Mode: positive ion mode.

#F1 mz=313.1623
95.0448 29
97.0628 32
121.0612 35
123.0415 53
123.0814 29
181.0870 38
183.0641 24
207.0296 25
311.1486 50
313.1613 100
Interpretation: By mass alone: 123.0814 C8H11O+. No confident formula. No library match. RT 8.7 min.

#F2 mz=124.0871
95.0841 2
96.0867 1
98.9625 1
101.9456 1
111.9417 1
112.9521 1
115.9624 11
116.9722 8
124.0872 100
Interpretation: Tentative composition C6H10N3+. RT 8.9 min.

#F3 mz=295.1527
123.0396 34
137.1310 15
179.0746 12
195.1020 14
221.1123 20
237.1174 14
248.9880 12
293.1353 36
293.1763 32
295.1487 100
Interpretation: No confident formula. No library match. RT 8.9 min.

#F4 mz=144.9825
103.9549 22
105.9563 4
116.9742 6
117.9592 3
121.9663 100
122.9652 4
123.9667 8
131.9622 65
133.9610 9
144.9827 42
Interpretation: Likely inorganic or metal-containing ion. Estimated probability 0.80. RT 8.9 min.

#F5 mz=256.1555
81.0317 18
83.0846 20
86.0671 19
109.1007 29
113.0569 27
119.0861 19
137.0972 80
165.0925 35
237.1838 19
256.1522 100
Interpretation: Losses from the precursor: C3H9NO2 to 165.0925. By mass alone: 137.0972 C9H13O+, 119.0861 C9H11+, 109.1007 C8H13+. No confident formula. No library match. RT 8.9 min.

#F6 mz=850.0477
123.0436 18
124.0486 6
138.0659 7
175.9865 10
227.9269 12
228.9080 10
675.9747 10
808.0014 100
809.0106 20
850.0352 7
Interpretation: Losses from the precursor: C3H6 to 808.0014. By mass alone: 138.0659 C6H8N3O+. No confident formula. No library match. RT 9.0 min.

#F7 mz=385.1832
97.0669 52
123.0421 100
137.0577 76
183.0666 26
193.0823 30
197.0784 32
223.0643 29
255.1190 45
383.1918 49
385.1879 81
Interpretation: No confident formula. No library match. RT 9.1 min.

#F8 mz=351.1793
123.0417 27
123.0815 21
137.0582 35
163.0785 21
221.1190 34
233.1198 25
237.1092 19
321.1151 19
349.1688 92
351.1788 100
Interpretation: Tentative composition C19H27O6+. The call may need more than this one scan. Much of the strong signal is not assigned to this ion. RT 9.1 min.

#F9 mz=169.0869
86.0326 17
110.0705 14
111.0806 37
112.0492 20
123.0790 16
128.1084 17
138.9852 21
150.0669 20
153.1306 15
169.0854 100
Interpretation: Ion C9H13O3+, likely [M+H]+ of C9H12O3; structure open. RT 9.1 min.

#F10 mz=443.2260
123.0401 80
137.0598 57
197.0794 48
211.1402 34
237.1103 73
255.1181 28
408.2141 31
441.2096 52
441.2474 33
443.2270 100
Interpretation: No confident formula. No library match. RT 9.1 min.

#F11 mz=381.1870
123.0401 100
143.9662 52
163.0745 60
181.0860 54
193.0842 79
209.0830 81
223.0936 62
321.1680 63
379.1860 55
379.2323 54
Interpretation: No confident formula. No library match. RT 9.1 min.

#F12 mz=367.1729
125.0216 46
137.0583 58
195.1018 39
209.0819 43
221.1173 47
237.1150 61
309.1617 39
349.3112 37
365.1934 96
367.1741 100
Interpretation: No confident formula. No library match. RT 9.1 min.

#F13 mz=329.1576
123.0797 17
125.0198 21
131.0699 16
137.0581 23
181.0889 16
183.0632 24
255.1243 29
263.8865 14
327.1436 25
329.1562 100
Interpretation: Tentative composition C14H26NaO7+. This ion alone may not settle the call. Estimated probability 0.77. RT 9.2 min.
Peaks:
  123.0797 = C8H11O+
  131.0699 = C6H11O3+
  137.0581 = C6H10NaO2+
  183.0632 = C7H12NaO4+
  255.1243 = C13H19O5+ (loss of CH7NaO2)
  329.1562 = C14H26NaO7+ precursor

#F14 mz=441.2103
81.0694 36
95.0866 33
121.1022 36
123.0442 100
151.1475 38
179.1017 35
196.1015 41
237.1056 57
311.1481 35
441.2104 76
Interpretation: By mass alone: 121.1022 C9H13+, 95.0866 C7H11+, 81.0694 C6H9+. No confident formula. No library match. RT 9.3 min.

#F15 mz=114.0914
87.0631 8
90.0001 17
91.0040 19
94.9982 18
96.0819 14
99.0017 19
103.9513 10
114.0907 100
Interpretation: Ion C6H12NO+, likely [M+H]+ of C6H11NO; structure open. RT 9.3 min.

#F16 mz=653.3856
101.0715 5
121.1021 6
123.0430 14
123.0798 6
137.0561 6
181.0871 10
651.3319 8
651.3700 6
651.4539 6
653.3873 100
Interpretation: By mass alone: 121.1021 C9H13+, 101.0715 C4H9N2O+. No confident formula. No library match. RT 9.3 min.

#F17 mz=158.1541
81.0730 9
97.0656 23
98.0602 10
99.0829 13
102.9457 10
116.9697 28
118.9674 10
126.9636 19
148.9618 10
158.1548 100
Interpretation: Tentative composition C9H20NO+. This scan alone may not settle the call. RT 9.4 min.

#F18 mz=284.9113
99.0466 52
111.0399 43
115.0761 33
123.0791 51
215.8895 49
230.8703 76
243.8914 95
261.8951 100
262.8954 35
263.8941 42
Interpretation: No confident formula. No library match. RT 9.4 min.

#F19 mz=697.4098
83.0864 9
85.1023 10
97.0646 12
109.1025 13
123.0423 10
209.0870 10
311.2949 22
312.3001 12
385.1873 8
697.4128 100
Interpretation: By mass alone: 85.1023 C6H13+, 83.0864 C6H11+. No confident formula. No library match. RT 9.4 min.

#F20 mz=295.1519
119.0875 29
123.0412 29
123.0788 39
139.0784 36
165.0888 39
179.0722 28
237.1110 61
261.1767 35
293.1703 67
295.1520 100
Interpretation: No confident formula. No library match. RT 9.4 min.

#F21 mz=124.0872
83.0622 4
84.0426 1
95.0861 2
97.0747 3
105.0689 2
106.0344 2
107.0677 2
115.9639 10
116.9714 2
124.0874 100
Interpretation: Tentative composition C6H10N3+. This scan alone may not settle the call. RT 9.5 min.

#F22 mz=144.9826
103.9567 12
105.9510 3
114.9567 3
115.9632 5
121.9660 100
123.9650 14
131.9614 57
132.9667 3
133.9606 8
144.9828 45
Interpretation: Likely inorganic or metal-containing ion. Estimated probability 0.80. RT 9.5 min.

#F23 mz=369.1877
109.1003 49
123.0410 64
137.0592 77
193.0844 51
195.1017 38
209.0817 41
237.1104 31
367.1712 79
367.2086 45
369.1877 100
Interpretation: No confident formula. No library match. RT 9.5 min.

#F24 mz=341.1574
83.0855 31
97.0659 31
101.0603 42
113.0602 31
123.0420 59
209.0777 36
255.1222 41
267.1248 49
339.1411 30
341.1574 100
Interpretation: By mass alone: 113.0602 C6H9O2+, 101.0603 C5H9O2+, 97.0659 C6H9O+, 83.0855 C6H11+. No confident formula. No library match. RT 9.5 min.

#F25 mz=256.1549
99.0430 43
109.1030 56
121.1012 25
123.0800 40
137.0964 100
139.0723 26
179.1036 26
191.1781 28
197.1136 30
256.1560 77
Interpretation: Tentative composition C13H22NO4+. RT 9.5 min.

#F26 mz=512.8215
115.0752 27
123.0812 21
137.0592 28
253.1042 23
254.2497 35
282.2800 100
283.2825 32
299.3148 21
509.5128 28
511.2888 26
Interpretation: By mass alone: 123.0812 C8H11O+. No confident formula. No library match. RT 9.5 min.

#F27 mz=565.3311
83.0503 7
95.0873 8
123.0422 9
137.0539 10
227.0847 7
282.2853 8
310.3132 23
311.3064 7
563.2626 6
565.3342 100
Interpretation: By mass alone: 83.0503 C5H7O+. No confident formula. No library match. RT 9.5 min.

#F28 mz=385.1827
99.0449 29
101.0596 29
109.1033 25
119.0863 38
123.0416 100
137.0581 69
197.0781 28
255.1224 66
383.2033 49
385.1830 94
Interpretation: By mass alone: 119.0863 C9H11+, 99.0449 C5H7O2+. No confident formula. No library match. RT 9.6 min.

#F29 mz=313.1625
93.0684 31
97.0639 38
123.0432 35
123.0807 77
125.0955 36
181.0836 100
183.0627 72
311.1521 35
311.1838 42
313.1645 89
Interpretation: No confident formula. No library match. RT 9.6 min.

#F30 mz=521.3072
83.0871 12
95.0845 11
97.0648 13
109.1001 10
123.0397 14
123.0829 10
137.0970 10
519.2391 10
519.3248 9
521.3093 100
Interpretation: Likely Mycalamide A, C=C1CC(OC)(C(O)C(=O)NC2OCOC3C2OC(CC(O)CO)C(C)(C)C3OC)OC(C)C1C (C24H41NO10, [M+NH4]+). RT 9.7 min.

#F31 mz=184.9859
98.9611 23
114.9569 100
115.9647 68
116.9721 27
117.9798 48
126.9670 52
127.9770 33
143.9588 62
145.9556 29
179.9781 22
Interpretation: Likely inorganic or metal-containing ion. Estimated probability 0.80. RT 9.7 min.

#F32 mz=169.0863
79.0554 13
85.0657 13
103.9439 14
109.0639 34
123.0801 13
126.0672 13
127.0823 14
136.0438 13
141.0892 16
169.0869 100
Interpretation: Tentative composition C9H13O3+. RT 9.7 min.

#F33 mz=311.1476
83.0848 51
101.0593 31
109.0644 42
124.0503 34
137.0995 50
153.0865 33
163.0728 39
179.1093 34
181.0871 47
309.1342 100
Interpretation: By mass alone: 124.0503 C5H6N3O+, 83.0848 C6H11+. No confident formula. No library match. RT 9.7 min.

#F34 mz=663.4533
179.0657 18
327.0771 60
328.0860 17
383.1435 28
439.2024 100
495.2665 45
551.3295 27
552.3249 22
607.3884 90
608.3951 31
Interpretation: Ion C42H64O4P+, likely [M+H]+ of C42H63O4P; structure open. Estimated probability 0.81. RT 9.7 min.
Peaks:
  327.0771 = C18H16O4P+
  328.0860 = C18H17O4P+•
  383.1435 = C22H24O4P+
  439.2024 = C26H32O4P+
  495.2665 = C30H40O4P+
  551.3295 = C34H48O4P+
  607.3884 = C38H56O4P+ (loss of C4H8)
Structure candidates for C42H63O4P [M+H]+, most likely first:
  Tris(2,4-di-tert-butylphenyl)phosphate, CC(C)(C)c1ccc(OP(=O)(Oc2ccc(C(C)(C)C)cc2C(C)(C)C)Oc2ccc(C(C)(C)C)cc2C(C)(C)C)c(C(C)(C)C)c1 0.21
  not listed 0.79

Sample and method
Source: Eggerthella lenta
Instrument: maXis
Study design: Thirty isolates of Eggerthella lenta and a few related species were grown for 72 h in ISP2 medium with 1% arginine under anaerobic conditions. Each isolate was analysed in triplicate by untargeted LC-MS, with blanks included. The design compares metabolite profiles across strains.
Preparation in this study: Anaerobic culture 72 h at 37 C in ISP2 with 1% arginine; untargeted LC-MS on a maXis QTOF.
Setting: anaerobic, 37 C
Time: 72 h
Method: maXis
Medium: ISP2 with 1% arginine
Strain: DSM15644
Study: UCSF E lenta cultures of 30 isolates
